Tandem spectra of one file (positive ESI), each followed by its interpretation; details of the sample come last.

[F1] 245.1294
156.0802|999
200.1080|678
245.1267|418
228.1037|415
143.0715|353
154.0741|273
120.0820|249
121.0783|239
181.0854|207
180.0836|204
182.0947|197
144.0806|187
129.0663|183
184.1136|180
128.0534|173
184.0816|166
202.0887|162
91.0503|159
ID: Best ion formula, uncertain: C14H17N2O2+. Retention time: 3.1 min.

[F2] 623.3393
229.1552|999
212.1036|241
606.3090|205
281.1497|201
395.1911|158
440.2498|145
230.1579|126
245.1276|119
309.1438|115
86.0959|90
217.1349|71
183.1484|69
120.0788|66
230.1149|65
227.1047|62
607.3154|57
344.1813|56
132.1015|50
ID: Likely formula C29H46N6O9 ([M+H]+, ion C29H47N6O9+). (p = 0.78). Retention time: 2.9 min.
Peak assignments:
86.0959 = C5H12N+
132.1015 = C6H14NO2+
183.1484 = C10H19N2O+
212.1036 = C9H14N3O3+
229.1552 = C11H21N2O3+
245.1276 = C14H17N2O2+
309.1438 = C15H21N2O5+
344.1813 = C15H26N3O6+
395.1911 = C18H27N4O6+
440.2498 = C20H34N5O6+ (C9H13NO3 lost)

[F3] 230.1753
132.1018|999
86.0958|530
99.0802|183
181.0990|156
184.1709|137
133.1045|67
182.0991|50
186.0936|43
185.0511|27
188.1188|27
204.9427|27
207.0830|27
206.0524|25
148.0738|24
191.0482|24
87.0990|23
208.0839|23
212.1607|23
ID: Likely formula C12H23NO3 ([M+H]+, ion C12H24NO3+). Likely class: Carboxylic acids and derivatives. A better scan would help confirm this. (p = 0.92). Retention time: 3.2 min.
Peak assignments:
86.0958 = C5H12N+ (C7H12O3 lost)
99.0802 = C6H11O+ (C6H13NO2 lost)
132.1018 = C6H14NO2+ (C6H10O lost)

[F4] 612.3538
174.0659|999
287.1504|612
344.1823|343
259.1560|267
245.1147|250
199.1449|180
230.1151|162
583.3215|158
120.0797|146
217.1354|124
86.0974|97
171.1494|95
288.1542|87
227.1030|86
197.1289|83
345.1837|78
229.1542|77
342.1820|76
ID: Small ions: 171.1494 C9H19N2O+. Retention time: 2.9 min.

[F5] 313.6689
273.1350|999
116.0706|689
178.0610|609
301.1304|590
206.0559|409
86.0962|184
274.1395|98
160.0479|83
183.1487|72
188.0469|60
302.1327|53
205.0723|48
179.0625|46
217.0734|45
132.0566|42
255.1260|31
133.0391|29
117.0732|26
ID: Small ions: 86.0962 C5H12N+. Retention time: 3.2 min.

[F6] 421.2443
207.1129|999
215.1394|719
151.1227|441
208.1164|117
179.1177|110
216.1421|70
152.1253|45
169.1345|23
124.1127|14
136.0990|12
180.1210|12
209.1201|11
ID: Likely formula C21H32N4O5 ([M+H]+, ion C21H33N4O5+). (p = 0.84). Retention time: 2.9 min.
Peak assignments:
151.1227 = C9H15N2+
179.1177 = C10H15N2O+
207.1129 = C11H15N2O2+
215.1394 = C10H19N2O3+

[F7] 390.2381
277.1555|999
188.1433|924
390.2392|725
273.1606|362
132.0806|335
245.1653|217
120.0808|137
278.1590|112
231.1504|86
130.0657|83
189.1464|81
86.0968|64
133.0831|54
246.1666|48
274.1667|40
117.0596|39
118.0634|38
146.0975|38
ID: Best ion formula, uncertain: C21H32N3O4+. (p = 0.78). Retention time: 3.0 min.
Peak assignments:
86.0968 = C5H12N+
120.0808 = C8H10N+
130.0657 = C9H8N+
132.0806 = C9H10N+
188.1433 = C13H18N+
245.1653 = C15H21N2O+ (C6H11NO3 lost)
273.1606 = C16H21N2O2+ (C5H11NO2 lost)
277.1555 = C15H21N2O3+ (C6H11NO lost)
390.2392 = C21H32N3O4+ (precursor)

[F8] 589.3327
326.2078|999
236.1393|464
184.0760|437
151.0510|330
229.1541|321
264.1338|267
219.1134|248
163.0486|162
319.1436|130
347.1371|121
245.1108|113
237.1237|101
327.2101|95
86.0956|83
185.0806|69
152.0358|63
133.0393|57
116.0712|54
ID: Small ions: 116.0712 C5H10NO2+, 86.0956 C5H12N+. Retention time: 3.0 min.

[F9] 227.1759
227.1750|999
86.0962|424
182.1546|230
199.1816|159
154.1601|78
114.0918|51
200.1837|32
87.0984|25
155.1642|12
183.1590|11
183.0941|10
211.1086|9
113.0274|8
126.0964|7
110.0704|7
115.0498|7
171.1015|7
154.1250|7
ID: Likely formula C12H22N2O2 ([M+H]+, ion C12H23N2O2+). Likely class: Carboxylic acids and derivatives. A better scan would help confirm this. (p = 0.91). Retention time: 2.8 min.
Peak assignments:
86.0962 = C5H12N+ (C7H11NO2 lost)
114.0918 = C6H12NO+ (C6H11NO lost)
182.1546 = C11H20NO+ (CH3NO lost)
227.1750 = C12H23N2O2+ (precursor)
Ranked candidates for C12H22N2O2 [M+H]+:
Cyclo(L-leucyl-leucyl), CC(C)CC1NC(=O)C(CC(C)C)NC1=O, p=0.30
Cyclo-(Leu-Ile), CCC(C)C1N=C(O)C(CC(C)C)N=C1O, p=0.09
cyclo(L-isoleucyl-isoleucyl), CCC(C)C1NC(=O)C(C(C)CC)NC1=O, p=0.05
something else, p=0.56

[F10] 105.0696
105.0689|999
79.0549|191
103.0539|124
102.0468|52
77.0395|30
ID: Composition C8H9+; not identified further. Retention time: 3.2 min.

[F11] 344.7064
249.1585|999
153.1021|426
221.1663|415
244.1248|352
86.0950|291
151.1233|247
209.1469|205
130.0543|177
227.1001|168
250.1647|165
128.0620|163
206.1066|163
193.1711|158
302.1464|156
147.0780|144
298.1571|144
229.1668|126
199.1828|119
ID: Unassigned. Retention time: 3.2 min.

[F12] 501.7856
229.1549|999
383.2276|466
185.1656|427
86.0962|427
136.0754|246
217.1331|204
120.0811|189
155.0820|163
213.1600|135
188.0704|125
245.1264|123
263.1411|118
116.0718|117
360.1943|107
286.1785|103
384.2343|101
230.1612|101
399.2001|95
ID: Small ions: 120.0811 C8H10N+, 86.0962 C5H12N+. Retention time: 2.9 min.

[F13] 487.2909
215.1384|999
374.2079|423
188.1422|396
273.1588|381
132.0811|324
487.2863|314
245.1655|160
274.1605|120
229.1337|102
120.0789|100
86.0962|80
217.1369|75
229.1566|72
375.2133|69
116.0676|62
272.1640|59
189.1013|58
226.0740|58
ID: Likely formula C26H38N4O5 ([M+H]+, ion C26H39N4O5+). (p = 0.75). Retention time: 3.0 min.
Peak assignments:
86.0962 = C5H12N+
132.0811 = C9H10N+
189.1013 = C11H13N2O+
215.1384 = C10H19N2O3+
229.1337 = C14H17N2O+
245.1655 = C15H21N2O+
272.1640 = C17H22NO2+
273.1588 = C16H21N2O2+
374.2079 = C20H28N3O4+ (C6H11NO lost)
487.2863 = C26H39N4O5+ (precursor)

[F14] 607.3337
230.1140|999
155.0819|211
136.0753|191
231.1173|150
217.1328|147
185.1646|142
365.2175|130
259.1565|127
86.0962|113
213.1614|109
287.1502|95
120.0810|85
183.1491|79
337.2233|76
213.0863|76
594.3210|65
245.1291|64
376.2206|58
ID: Small ions: 120.0810 C8H10N+, 86.0962 C5H12N+. Retention time: 2.8 min.

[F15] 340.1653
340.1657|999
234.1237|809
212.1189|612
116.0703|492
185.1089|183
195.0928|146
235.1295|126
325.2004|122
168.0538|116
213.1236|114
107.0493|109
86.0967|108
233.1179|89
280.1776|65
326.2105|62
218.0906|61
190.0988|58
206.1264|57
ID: Likely formula C19H21N3O3 ([M+H]+, ion C19H22N3O3+). A better scan would help confirm this. (p = 0.74). Retention time: 2.9 min.
Peak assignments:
86.0967 = C5H12N+
107.0493 = C7H7O+
116.0703 = C5H10NO2+
212.1189 = C13H14N3+ (C6H8O3 lost)
233.1179 = C14H17O3+ (C5H5N3 lost)
234.1237 = C12H16N3O2+ (C7H6O lost)
340.1657 = C19H22N3O3+ (precursor)

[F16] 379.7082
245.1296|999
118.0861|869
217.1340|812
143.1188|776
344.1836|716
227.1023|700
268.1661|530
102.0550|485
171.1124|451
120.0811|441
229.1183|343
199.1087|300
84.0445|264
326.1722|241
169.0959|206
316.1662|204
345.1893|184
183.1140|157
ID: Small ions: 120.0811 C8H10N+, 118.0861 C5H12NO2+, 102.0550 C4H8NO2+, 84.0445 C4H6NO+. Retention time: 2.7 min.

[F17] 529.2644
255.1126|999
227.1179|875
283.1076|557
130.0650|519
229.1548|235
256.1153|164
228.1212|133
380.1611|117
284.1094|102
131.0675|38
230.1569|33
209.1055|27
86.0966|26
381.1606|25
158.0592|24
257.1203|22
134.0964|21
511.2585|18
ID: Best ion formula, uncertain: C27H37N4O7+. This ion alone may not settle the call. (p = 0.51). Retention time: 3.0 min.
Peak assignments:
130.0650 = C9H8N+
227.1179 = C14H15N2O+
229.1548 = C11H21N2O3+
255.1126 = C15H15N2O2+
283.1076 = C16H15N2O3+
380.1611 = C21H22N3O4+ (C6H15NO3 lost)

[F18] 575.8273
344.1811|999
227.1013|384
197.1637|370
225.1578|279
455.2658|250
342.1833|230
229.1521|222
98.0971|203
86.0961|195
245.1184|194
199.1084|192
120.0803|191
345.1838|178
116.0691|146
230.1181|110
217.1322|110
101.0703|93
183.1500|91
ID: Small ions: 120.0803 C8H10N+, 101.0703 C4H9N2O+, 98.0971 C6H12N+, 86.0961 C5H12N+. Retention time: 3.0 min.

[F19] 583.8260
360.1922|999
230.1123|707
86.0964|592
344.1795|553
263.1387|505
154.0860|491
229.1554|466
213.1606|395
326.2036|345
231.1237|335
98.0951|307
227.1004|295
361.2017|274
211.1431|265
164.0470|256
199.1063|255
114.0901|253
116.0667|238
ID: Small ions: 154.0860 C8H12NO2+, 86.0964 C5H12N+. Retention time: 3.1 min.

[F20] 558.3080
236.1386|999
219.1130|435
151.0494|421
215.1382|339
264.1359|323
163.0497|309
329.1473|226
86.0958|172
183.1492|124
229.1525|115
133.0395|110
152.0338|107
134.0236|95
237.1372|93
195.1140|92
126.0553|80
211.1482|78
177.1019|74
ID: Small ions: 126.0553 C6H8NO2+, 86.0958 C5H12N+. Retention time: 3.0 min.

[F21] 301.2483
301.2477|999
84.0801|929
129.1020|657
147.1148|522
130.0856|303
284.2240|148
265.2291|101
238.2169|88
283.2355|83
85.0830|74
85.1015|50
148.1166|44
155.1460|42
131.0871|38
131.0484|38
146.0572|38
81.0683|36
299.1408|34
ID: Tentatively Lys-C10:0, CCCCCCCCCC(=O)NC(CCCCN)C(=O)O (C16H32N2O3, [M+H]+). (p = 0.63). Retention time: 3.0 min.
Peak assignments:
84.0801 = C5H10N+
85.1015 = C6H13+
129.1020 = C6H13N2O+ (C10H20O2 lost)
130.0856 = C6H12NO2+ (C10H21NO lost)
131.0484 = C9H7O+ (C7H26N2O2 lost)
238.2169 = C15H28NO+ (CH5NO2 lost)
301.2477 = C16H33N2O3+ (precursor)
Ranked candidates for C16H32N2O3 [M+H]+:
Lys-C10:0, CCCCCCCCCC(=O)NC(CCCCN)C(=O)O, p=0.63
something else, p=0.37

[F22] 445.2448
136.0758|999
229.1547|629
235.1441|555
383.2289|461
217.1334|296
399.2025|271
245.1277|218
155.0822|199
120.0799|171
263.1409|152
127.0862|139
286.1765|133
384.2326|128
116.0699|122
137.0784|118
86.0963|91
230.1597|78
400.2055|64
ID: Neutral losses: C2H6O to 399.2025. Small ions: 136.0758 C8H10NO+, 120.0799 C8H10N+, 116.0699 C5H10NO2+, 86.0963 C5H12N+. Retention time: 2.8 min.

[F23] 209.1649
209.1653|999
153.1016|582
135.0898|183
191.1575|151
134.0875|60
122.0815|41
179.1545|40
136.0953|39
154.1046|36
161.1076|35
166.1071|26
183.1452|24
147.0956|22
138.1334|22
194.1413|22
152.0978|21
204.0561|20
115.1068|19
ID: Likely formula C12H20N2O ([M+H]+, ion C12H21N2O+). A better scan would help confirm this. (p = 0.79). Retention time: 3.1 min.
Peak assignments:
153.1016 = C8H13N2O+ (C4H8 lost)
161.1076 = C10H13N2+ (C2H8O lost)
179.1545 = C11H19N2+ (CH2O lost)
209.1653 = C12H21N2O+ (precursor)

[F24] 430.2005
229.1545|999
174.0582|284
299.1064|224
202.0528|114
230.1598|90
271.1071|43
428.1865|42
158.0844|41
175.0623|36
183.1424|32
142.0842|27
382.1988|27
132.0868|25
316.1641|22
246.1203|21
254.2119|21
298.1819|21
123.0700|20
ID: Likely formula C19H31N3O6S ([M+H]+, ion C19H32N3O6S+). (p = 0.88). Retention time: 2.9 min.
Peak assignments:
174.0582 = C7H12NO2S+
202.0528 = C8H12NO3S+
229.1545 = C11H21N2O3+
299.1064 = C13H19N2O4S+ (C6H13NO2 lost)

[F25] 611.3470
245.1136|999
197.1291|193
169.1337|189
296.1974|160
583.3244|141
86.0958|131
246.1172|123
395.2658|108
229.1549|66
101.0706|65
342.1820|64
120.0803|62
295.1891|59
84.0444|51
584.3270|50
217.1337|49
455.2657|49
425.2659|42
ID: Small ions: 169.1337 C9H17N2O+, 120.0803 C8H10N+, 101.0706 C4H9N2O+, 86.0958 C5H12N+, 84.0444 C4H6NO+. Retention time: 2.8 min.

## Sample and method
MS platform: maXis 4G
This injection: run type: blank
Project: AMG Bloom Attack
